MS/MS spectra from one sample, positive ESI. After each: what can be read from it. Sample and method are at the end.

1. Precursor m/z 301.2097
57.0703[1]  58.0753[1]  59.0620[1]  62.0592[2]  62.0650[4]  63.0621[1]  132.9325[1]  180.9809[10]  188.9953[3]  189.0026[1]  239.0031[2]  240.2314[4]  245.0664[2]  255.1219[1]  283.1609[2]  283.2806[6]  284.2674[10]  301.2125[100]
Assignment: By mass alone: 62.0592 C2H8NO+, 57.0703 C4H9+. No confident formula. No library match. tR 2.4 min.

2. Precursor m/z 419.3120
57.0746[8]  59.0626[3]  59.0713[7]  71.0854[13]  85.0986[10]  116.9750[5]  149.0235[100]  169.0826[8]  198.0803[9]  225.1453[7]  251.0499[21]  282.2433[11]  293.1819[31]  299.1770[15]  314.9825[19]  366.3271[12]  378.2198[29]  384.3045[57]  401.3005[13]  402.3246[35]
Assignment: Losses from the precursor: H2O to 401.3005. By mass alone: 71.0854 C5H11+. No confident formula. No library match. tR 2.4 min.

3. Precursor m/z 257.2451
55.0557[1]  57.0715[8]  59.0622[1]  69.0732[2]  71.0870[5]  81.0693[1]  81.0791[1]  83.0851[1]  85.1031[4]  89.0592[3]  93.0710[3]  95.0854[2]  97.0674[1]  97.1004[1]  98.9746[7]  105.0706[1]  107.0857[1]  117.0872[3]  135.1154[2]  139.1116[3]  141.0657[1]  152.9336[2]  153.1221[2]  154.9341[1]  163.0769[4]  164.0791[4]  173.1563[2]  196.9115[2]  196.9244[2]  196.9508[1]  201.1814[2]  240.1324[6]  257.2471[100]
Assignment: By mass alone: 97.1004 C7H13+, 89.0592 C4H9O2+, 83.0851 C6H11+. No confident formula. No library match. tR 2.8 min.

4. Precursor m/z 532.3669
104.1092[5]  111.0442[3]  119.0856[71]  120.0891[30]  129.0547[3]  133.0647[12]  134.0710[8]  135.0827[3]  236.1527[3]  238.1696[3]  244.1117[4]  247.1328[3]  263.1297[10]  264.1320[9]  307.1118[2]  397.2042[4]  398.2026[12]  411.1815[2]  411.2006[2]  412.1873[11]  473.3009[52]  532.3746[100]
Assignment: By mass alone: 134.0710 C7H8N3+, 119.0856 C9H11+. No confident formula. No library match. tR 2.9 min.

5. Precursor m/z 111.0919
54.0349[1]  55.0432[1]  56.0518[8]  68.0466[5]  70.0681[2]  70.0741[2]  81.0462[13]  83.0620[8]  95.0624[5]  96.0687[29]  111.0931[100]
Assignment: Ion formula C6H11N2+; adduct and structure open. tR 3.1 min.

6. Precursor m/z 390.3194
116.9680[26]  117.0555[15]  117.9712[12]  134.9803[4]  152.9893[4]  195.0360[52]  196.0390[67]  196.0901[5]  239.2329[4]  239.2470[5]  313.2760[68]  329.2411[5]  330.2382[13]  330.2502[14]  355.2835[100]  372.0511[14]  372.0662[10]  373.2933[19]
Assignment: Likely formula C21H40O5 ([M+NH4]+, ion C21H44NO5+). tR 3.3 min.

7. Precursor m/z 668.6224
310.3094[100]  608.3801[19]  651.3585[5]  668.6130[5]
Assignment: Ion formula C41H82NO5+; adduct and structure open. This scan alone may not settle the call. tR 3.7 min.
Peak formulas, by exact mass: 668.6130 = C41H82NO5+ precursor; 310.3094 = C20H40NO+

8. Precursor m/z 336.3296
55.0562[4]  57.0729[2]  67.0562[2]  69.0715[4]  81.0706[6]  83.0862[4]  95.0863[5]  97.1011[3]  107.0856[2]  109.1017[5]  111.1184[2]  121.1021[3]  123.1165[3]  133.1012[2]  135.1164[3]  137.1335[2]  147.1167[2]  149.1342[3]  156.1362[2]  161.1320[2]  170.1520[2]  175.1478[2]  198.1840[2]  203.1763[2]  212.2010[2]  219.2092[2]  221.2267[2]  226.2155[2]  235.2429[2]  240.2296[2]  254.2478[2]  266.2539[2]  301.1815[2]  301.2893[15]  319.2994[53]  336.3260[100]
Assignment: By mass alone: 135.1164 C10H15+, 123.1165 C9H15+, 121.1021 C9H13+, 109.1017 C8H13+, 97.1011 C7H13+, 95.0863 C7H11+, 83.0862 C6H11+, 81.0706 C6H9+. No confident formula. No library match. tR 3.9 min.

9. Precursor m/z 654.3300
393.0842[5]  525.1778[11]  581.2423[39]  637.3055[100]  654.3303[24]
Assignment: Tentatively CC(C)(C)c1ccc(OP2(=O)OCC3(CO2)COP(=O)(Oc2ccc(C(C)(C)C)cc2C(C)(C)C)OC3)c(C(C)(C)C)c1 (C33H50O8P2, [M+NH4]+). tR 4.1 min.
Peak formulas, by exact mass: 654.3303 = C33H54NO8P2+ precursor; 637.3055 = C33H51O8P2+; 581.2423 = C29H43O8P2+; 525.1778 = C25H35O8P2+; 393.0842 = C15H23O8P2+
Possible structures for C33H50O8P2 [M+NH4]+ (probability): CC(C)(C)c1ccc(OP2(=O)OCC3(CO2)COP(=O)(Oc2ccc(C(C)(C)C)cc2C(C)(C)C)OC3)c(C(C)(C)C)c1, p=63%; other, p=37%

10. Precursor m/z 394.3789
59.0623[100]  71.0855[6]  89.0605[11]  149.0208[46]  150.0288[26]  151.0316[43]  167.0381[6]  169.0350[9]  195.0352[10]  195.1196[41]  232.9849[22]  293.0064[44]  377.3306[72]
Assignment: By mass alone: 89.0605 C4H9O2+, 71.0855 C5H11+. No confident formula. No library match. tR 4.2 min.

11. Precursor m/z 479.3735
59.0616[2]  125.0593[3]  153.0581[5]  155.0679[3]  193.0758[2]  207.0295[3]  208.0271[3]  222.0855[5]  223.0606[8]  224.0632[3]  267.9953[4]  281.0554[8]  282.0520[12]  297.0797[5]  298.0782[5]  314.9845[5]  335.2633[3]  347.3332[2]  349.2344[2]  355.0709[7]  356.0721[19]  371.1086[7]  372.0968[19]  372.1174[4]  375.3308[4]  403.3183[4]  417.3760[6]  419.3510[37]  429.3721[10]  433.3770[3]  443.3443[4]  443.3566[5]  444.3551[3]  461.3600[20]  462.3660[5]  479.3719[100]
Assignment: Ion formula probably C29H51O5+. This scan alone may not settle the call. tR 4.5 min.

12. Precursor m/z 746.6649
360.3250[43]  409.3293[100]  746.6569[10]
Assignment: Ranked ion formulas (unconfirmed): C47H88NO5+ 0.55. Top candidate: [M+NH4]+ of C47H84O5. Under C47H88NO5+: main product ions: 409.3293 C25H45O4+, 360.3250 C24H42NO+. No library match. tR 4.7 min.

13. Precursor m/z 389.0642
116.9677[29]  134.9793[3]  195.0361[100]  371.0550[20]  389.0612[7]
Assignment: Possibly a dimer of the ion at 195.0361. Losses from the precursor: H2O to 371.0550. No confident formula. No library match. tR 5.1 min.

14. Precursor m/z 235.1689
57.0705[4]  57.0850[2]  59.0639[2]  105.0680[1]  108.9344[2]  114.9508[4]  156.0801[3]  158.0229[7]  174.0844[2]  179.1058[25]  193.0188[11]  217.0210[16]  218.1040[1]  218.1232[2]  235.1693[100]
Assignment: [M+H]+ of C15H22O2; a weak lead is 3,5-Ditert-butyl-4-hydroxybenzaldehyde, CC(C)(C)c1cc(C=O)cc(C(C)(C)C)c1O or something close to it. tR 5.1 min.

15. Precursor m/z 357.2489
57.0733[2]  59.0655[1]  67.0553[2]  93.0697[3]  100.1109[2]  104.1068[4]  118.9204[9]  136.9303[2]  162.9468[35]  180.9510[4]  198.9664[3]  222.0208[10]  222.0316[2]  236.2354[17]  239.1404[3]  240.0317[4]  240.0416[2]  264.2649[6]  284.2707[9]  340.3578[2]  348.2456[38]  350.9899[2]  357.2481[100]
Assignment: By mass alone: 104.1068 C5H14NO+, 93.0697 C7H9+. No confident formula. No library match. tR 5.2 min.

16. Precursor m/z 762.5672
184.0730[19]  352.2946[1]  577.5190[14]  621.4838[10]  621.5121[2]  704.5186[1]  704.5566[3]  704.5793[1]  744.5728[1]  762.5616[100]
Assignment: Tentatively the lipid PS O-35:1 (C41H80NO9P, [M+H]+). tR 5.8 min.
Peak formulas, by exact mass: 762.5616 = C41H81NO9P+ precursor; 704.5566 = C39H79NO7P+; 621.5121 = C38H69O6+; 621.4838 = C34H70O7P+; 577.5190 = C37H69O4+; 184.0730 = C5H15NO4P+

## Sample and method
Sample origin: Homo sapiens
Sample: clinical group: bipolar disorder (type I); material: fasted plasma; method: positive mode QTOF
Study: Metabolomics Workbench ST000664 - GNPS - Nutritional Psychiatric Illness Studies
Tags: Metabolomics Workbench, ST000664, MS analysis
MassIVE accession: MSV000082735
